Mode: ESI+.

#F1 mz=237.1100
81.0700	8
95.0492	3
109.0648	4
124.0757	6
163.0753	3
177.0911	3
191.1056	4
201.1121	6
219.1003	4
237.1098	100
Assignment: C11H18NaO4+; most likely C11H18O4 as [M+Na]+. No structure assigned. This scan alone may not settle the call. Confidence 0.80. Observed at 1.6 min.
Peaks:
  81.0700 C6H9+
  95.0492 C6H7O+
  109.0648 C7H9O+
  163.0753 C10H11O2+ loss of CH7NaO2
  177.0911 C11H13O2+ loss of H5NaO2
  201.1121 C10H17O4+ loss of CHNa
  219.1003 C11H16NaO3+ loss of H2O
  237.1098 precursor

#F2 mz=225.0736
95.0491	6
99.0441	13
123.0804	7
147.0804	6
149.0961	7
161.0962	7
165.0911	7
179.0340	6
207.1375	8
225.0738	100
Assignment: C9H14NaO5+; most likely C9H14O5 as [M+Na]+. No structure assigned. This scan alone may not settle the call. Confidence 0.72. Observed at 1.6 min.
Peaks:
  95.0491 C6H7O+
  99.0441 C5H7O2+
  123.0804 C8H11O+
  225.0738 precursor

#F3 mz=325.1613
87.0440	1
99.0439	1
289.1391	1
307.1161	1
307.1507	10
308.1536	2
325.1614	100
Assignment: C15H26NaO6+; most likely C15H26O6 as [M+Na]+. No structure assigned. Confidence 0.86. Observed at 1.6 min.
Peaks:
  87.0440 C4H7O2+
  99.0439 C5H7O2+
  307.1507 C15H24NaO5+ loss of H2O
  325.1614 precursor

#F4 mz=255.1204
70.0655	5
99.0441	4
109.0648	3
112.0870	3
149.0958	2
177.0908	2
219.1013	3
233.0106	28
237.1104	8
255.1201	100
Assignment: Mass differences fit H2O to 237.1104. By mass alone: 99.0441 C5H7O2+, 70.0655 C4H8N+. Observed at 1.6 min.

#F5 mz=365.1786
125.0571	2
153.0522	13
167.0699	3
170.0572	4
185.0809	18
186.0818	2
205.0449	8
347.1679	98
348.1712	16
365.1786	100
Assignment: Tentative composition C16H29O9+. This ion alone may not settle the call. Observed at 1.6 min.

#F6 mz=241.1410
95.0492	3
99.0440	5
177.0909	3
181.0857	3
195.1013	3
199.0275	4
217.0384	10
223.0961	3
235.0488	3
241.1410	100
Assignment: The ion is C11H22NaO4+. This ion alone may not settle the call. Observed at 1.6 min.

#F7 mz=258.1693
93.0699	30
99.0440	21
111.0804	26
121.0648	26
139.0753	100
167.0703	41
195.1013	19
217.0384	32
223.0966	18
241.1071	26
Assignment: C13H24NO4+; most likely C13H20O4 as [M+NH4]+. No structure assigned. Confidence 0.87. Observed at 1.6 min.
Peaks:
  93.0699 C7H9+
  99.0440 C5H7O2+
  111.0804 C7H11O+
  121.0648 C8H9O+
  139.0753 C8H11O2+
  195.1013 C11H15O3+ loss of C2H9NO

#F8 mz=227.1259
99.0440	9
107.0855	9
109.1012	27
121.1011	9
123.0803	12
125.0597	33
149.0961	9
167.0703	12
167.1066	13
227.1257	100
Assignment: By mass alone: 149.0961 C10H13O+, 125.0597 C7H9O2+, 121.1011 C9H13+, 109.1012 C8H13+, 107.0855 C8H11+, 99.0440 C5H7O2+. Observed at 1.7 min.

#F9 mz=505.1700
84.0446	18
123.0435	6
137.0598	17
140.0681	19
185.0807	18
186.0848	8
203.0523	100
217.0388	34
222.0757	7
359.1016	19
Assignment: [M+Na]+ of C23H30O11; a weak lead is Hovetrichoside A, COc1cc(C(CO)C(OC2OC(CO)C(O)C(O)C2O)c2ccc(O)c(OC)c2)ccc1O or something close to it. This scan alone may not settle the call. Confidence 0.64. Observed at 1.7 min.
Peaks:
  123.0435 C7H7O2+
  137.0598 C8H9O2+
  185.0807 C9H13O4+
  203.0523 C6H12NaO6+

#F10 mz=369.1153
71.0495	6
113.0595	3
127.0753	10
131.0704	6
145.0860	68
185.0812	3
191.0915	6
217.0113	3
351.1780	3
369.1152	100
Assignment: C15H22NaO9+; most likely C15H22O9 as [M+Na]+. No structure assigned. This scan alone may not settle the call. Confidence 0.72. Observed at 1.7 min.
Peaks:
  71.0495 C4H7O+
  113.0595 C6H9O2+
  127.0753 C7H11O2+
  131.0704 C6H11O3+
  145.0860 C7H13O3+
  185.0812 C9H13O4+
  191.0915 C8H15O5+
  369.1152 precursor

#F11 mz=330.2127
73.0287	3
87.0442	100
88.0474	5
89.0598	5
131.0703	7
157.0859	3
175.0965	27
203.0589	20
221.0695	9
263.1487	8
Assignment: Tentative composition C13H32NO8+. This ion alone may not settle the call. Confidence 0.75. Observed at 1.7 min.
Peaks:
  87.0442 C4H7O2+
  89.0598 C4H9O2+
  131.0703 C6H11O3+
  175.0965 C8H15O4+
  263.1487 C12H23O6+ loss of CH9NO2

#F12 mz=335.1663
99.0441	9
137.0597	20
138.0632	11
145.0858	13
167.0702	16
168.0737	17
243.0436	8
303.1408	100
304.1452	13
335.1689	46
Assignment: Tentative composition C13H28NaO8+. Confidence 0.51. Observed at 1.7 min.
Peaks:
  99.0441 C5H7O2+
  137.0597 C8H9O2+
  145.0858 C7H13O3+
  167.0702 C9H11O3+
  303.1408 C12H24NaO7+ loss of CH4O
  335.1689 precursor

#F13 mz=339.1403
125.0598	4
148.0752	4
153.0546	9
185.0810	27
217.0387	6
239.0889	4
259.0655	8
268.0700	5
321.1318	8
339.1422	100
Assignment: Tentative composition C15H24NaO7+. This scan alone may not settle the call. Confidence 0.77. Observed at 1.7 min.
Peaks:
  125.0598 C7H9O2+
  153.0546 C8H9O3+
  185.0810 C9H13O4+
  239.0889 C10H16NaO5+
  321.1318 C15H22NaO6+ loss of H2O
  339.1422 precursor

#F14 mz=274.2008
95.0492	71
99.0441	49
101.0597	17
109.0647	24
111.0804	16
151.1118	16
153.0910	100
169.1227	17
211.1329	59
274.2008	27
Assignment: Tentative composition C14H28NO4+. Confidence 0.69. Observed at 1.7 min.
Peaks:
  95.0492 C6H7O+
  99.0441 C5H7O2+
  101.0597 C5H9O2+
  109.0647 C7H9O+
  111.0804 C7H11O+
  169.1227 C10H17O2+
  211.1329 C12H19O3+ loss of C2H9NO
  274.2008 precursor

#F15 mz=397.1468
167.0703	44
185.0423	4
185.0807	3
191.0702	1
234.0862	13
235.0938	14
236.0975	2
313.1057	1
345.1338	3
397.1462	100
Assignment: [M+Na]+ of C17H26O9; a weak lead is Dihydrosyringin, COc1cc(CCCO)cc(OC)c1OC1OC(CO)C(O)C(O)C1O or something close to it. Confidence 0.51. Observed at 1.7 min.
Peaks:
  167.0703 C9H11O3+
  185.0423 C6H10NaO5+
  185.0807 C9H13O4+
  234.0862 C11H15NaO4+•
  235.0938 C11H16NaO4+
  397.1462 precursor
Candidates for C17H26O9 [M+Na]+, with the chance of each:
  Dihydrosyringin, COc1cc(CCCO)cc(OC)c1OC1OC(CO)C(O)C(O)C1O: 0.41
  none of these: 0.59

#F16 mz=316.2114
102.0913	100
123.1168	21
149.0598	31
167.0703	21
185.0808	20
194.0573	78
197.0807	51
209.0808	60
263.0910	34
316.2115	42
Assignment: The ion is C16H30NO5+. This scan alone may not settle the call. Some main peaks are unassigned, so the spectrum may be mixed. Observed at 1.7 min.

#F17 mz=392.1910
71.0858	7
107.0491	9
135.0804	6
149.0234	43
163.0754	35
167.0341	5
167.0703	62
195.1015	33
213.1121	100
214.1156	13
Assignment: [M+NH4]+ of C17H26O9; a weak lead is Dihydrosyringin, COc1cc(CCCO)cc(OC)c1OC1OC(CO)C(O)C(O)C1O or something close to it. Likely class: Organooxygen compounds. Confidence 0.62. Observed at 1.7 min.
Peaks:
  71.0858 C5H11+
  107.0491 C7H7O+
  135.0804 C9H11O+
  149.0234 C8H5O3+
  163.0754 C10H11O2+
  167.0341 C8H7O4+
  167.0703 C9H11O3+
  195.1015 C11H15O3+
  213.1121 C11H17O4+
Candidates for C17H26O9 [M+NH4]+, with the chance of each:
  Dihydrosyringin, COc1cc(CCCO)cc(OC)c1OC1OC(CO)C(O)C(O)C1O: 0.62
  none of these: 0.38

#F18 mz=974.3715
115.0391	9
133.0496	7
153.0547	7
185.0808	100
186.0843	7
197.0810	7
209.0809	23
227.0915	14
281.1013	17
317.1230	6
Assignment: Tentative composition C40H64NO26+. Confidence 0.67. Observed at 1.7 min.
Peaks:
  115.0391 C5H7O3+
  133.0496 C5H9O4+
  153.0547 C8H9O3+
  185.0808 C9H13O4+
  197.0810 C10H13O4+
  209.0809 C11H13O4+
  227.0915 C11H15O5+
  281.1013 C14H17O6+
  317.1230 C14H21O8+

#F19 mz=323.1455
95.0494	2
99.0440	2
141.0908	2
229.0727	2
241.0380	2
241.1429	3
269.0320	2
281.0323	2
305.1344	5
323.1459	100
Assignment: Tentative composition C15H24NaO6+. This scan alone may not settle the call. Confidence 0.79. Observed at 1.7 min.
Peaks:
  95.0494 C6H7O+
  99.0440 C5H7O2+
  141.0908 C8H13O2+
  241.1429 C13H21O4+ loss of C2H3NaO2
  305.1344 C15H22NaO5+ loss of H2O
  323.1459 precursor

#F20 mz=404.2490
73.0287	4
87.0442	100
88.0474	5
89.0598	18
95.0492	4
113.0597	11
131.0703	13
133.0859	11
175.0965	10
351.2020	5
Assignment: Tentative composition C16H38NO10+. This ion alone may not settle the call. Confidence 0.84. Observed at 1.8 min.
Peaks:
  73.0287 C3H5O2+
  87.0442 C4H7O2+
  89.0598 C4H9O2+
  113.0597 C6H9O2+
  131.0703 C6H11O3+
  133.0859 C6H13O3+
  175.0965 C8H15O4+
  351.2020 C16H31O8+ loss of 2 H2O + NH3

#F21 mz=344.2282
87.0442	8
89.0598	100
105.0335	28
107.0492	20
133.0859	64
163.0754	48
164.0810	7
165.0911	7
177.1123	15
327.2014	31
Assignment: Tentatively heptaethylene glycol, OCCOCCOCCOCCOCCOCCOCCO (C14H30O8, [M+NH4]+). Confidence 0.65. Observed at 1.8 min.
Peaks:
  87.0442 C4H7O2+
  89.0598 C4H9O2+
  105.0335 C7H5O+
  107.0492 C7H7O+
  133.0859 C6H13O3+
  163.0754 C10H11O2+
  165.0911 C10H13O2+
  177.1123 C8H17O4+
  327.2014 C14H31O8+ loss of NH3
Candidates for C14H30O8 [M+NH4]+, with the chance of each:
  heptaethylene glycol, OCCOCCOCCOCCOCCOCCOCCO: 0.65
  none of these: 0.35

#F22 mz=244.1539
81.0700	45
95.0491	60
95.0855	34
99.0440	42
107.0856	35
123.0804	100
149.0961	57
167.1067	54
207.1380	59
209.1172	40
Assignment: C12H22NO4+; most likely C12H18O4 as [M+NH4]+. No structure assigned. Confidence 0.86. Observed at 1.8 min.
Peaks:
  81.0700 C6H9+
  95.0491 C6H7O+
  95.0855 C7H11+
  99.0440 C5H7O2+
  107.0856 C8H11+
  123.0804 C8H11O+
  149.0961 C10H13O+ loss of C2H9NO3
  167.1067 C10H15O2+ loss of C2H7NO2
  209.1172 C12H17O3+ loss of H2O + NH3

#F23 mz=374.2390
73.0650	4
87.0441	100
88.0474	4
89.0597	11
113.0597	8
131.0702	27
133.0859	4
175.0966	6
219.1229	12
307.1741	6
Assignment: Tentative composition C15H36NO9+. Confidence 0.66. Observed at 1.8 min.
Peaks:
  87.0441 C4H7O2+
  89.0597 C4H9O2+
  113.0597 C6H9O2+
  131.0702 C6H11O3+
  175.0966 C8H15O4+
  307.1741 C14H27O7+ loss of CH9NO2
Candidates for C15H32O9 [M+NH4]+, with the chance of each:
  COC(O)COCCOCCOCCOCCOCCOCCO: 0.41
  none of these: 0.59

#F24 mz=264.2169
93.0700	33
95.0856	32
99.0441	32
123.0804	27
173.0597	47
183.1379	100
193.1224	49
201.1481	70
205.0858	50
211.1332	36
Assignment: C13H30NO4+; most likely C13H26O4 as [M+NH4]+. No structure assigned. Confidence 0.73. Observed at 1.8 min.
Peaks:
  93.0700 C7H9+
  95.0856 C7H11+
  99.0441 C5H7O2+
  123.0804 C8H11O+
  183.1379 C11H19O2+ loss of C2H11NO2
  201.1481 C11H21O3+ loss of C2H9NO

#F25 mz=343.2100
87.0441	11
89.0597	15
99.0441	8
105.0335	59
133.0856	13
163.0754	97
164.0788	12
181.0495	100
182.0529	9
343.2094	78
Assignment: Tentative composition C18H31O6+. This scan alone may not settle the call. Confidence 0.73. Observed at 1.8 min.
Peaks:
  87.0441 C4H7O2+
  89.0597 C4H9O2+
  99.0441 C5H7O2+
  105.0335 C7H5O+
  133.0856 C6H13O3+
  163.0754 C10H11O2+
  181.0495 C9H9O4+
  343.2094 precursor

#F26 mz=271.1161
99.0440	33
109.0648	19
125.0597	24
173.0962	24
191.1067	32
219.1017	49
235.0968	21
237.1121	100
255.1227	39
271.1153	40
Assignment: Tentative composition C13H19O6+. Confidence 0.59. Observed at 1.8 min.
Peaks:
  99.0440 C5H7O2+
  109.0648 C7H9O+
  125.0597 C7H9O2+
  173.0962 C12H13O+ loss of CH6O5
  191.1067 C12H15O2+ loss of CH4O4
  235.0968 C13H15O4+ loss of 2 H2O
  271.1153 precursor

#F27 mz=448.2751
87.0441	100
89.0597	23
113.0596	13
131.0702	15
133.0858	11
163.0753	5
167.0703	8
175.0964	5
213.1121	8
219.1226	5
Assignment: Tentative composition C18H42NO11+. Confidence 0.66. Observed at 1.8 min.
Peaks:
  87.0441 C4H7O2+
  89.0597 C4H9O2+
  113.0596 C6H9O2+
  131.0702 C6H11O3+
  133.0858 C6H13O3+
  163.0753 C10H11O2+
  167.0703 C9H11O3+
  175.0964 C8H15O4+
  213.1121 C11H17O4+
  219.1226 C10H19O5+

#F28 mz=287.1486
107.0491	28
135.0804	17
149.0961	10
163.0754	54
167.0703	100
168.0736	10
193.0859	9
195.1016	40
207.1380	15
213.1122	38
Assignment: C14H23O6+; most likely C14H22O6 as [M+H]+. No structure assigned. Confidence 0.86. Observed at 1.8 min.
Peaks:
  107.0491 C7H7O+
  135.0804 C9H11O+
  149.0961 C10H13O+
  167.0703 C9H11O3+
  193.0859 C11H13O3+ loss of C3H10O3
  195.1016 C11H15O3+ loss of C3H8O3
  207.1380 C13H19O2+ loss of CH4O4
  213.1122 C11H17O4+ loss of C3H6O2
Candidates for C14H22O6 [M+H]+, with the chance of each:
  COc1cc(CCCO)cc(OC)c1OC(CO)CO: 0.14
  none of these: 0.86

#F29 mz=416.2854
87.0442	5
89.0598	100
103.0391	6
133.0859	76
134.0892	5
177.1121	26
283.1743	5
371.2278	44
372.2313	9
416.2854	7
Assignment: C18H42NO9+; most likely C18H38O9 as [M+NH4]+. No structure assigned. Likely class: Organooxygen compounds. Confidence 0.84. Observed at 1.8 min.
Peaks:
  87.0442 C4H7O2+
  89.0598 C4H9O2+
  103.0391 C4H7O3+
  133.0859 C6H13O3+
  177.1121 C8H17O4+
  283.1743 C12H27O7+
  371.2278 C16H35O9+ loss of C2H7N
  416.2854 precursor
Candidates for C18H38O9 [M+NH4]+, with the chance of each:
  3,6,9,12,15,18,21,24-octaoxahexacosan-1-ol, CCOCCOCCOCCOCCOCCOCCOCCOCCO: 0.41
  none of these: 0.59

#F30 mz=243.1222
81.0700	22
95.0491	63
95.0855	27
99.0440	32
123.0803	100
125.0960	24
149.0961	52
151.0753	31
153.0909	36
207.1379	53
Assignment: C12H19O5+; most likely C12H18O5 as [M+H]+. No structure assigned. Confidence 0.87. Observed at 1.9 min.
Peaks:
  81.0700 C6H9+
  95.0491 C6H7O+
  95.0855 C7H11+
  99.0440 C5H7O2+
  123.0803 C8H11O+
  125.0960 C8H13O+
  149.0961 C10H13O+ loss of C2H6O4
  151.0753 C9H11O2+ loss of C3H8O3
  153.0909 C9H13O2+ loss of C3H6O3

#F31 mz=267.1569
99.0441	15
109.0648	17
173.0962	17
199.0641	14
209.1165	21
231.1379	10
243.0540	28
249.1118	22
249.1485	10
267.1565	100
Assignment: Tentative composition C13H24NaO4+. This scan alone may not settle the call. Observed at 1.9 min.

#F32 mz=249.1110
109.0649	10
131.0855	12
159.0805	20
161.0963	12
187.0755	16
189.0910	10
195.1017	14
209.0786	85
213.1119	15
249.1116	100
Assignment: C14H17O4+; most likely C14H16O4 as [M+H]+. No structure assigned. Confidence 0.71. Observed at 1.9 min.
Peaks:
  109.0649 C7H9O+
  131.0855 C10H11+
  159.0805 C11H11O+ loss of C3H6O3
  161.0963 C11H13O+ loss of C3H4O3
  187.0755 C12H11O2+ loss of C2H6O2
  189.0910 C12H13O2+ loss of C2H4O2
  195.1017 C11H15O3+ loss of C3H2O
  249.1116 precursor

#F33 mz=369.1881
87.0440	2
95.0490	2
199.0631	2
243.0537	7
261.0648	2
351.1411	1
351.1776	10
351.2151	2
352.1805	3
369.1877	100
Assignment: Tentative composition C17H30NaO7+. Observed at 1.9 min.

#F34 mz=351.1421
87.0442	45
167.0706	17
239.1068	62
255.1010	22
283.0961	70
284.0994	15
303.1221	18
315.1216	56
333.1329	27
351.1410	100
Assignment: Mass differences fit H2O to 333.1329, 2 H2O to 315.1216. Candidate ion formulas, none certain: C18H23O7+ (89% of fragment height). If right, neutral C18H22O7, [M+H]+. Under C18H23O7+: fragments: 333.1329 C18H21O6+, 315.1216 C18H19O5+, 303.1221 C17H19O5+, 283.0961 C17H15O4+, 255.1010 C16H15O3+, 239.1068 C16H15O2+, 167.0706 C9H11O3+, 87.0442 C4H7O2+. Observed at 1.9 min.

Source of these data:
Source: Homo sapiens
Mass spectrometer: Q Exactive
Extract: ethanol-water (9:1)
Material: arm skin swab
Time: day 3
Method: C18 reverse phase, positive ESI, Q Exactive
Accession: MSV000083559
